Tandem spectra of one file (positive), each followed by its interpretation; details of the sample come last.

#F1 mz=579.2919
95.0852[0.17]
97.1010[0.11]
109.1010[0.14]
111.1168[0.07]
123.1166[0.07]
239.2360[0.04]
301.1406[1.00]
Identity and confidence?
Peaks explained: 301.1406 C16H22NaO4+, 95.0852 C7H11+. Tentative composition C32H44NaO8+. Confidence 0.59. tR 1938 s.

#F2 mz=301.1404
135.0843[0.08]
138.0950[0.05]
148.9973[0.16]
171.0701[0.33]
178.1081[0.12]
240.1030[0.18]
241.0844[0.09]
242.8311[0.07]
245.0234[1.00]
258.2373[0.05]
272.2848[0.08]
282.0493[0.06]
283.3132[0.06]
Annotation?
Tentative composition C16H22NaO4+. A better scan would help confirm this. tR 1941 s.

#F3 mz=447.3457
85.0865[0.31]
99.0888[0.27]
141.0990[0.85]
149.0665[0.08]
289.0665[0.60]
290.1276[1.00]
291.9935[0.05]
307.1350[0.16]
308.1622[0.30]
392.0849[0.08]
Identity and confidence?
Tentative composition C28H47O4+. A better scan would help confirm this. Much of the strong signal is not assigned to this ion. tR 1933 s.

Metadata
Sample origin: Homo sapiens
Extract: modified Folch chloroform/methanol
Material: plasma
Method: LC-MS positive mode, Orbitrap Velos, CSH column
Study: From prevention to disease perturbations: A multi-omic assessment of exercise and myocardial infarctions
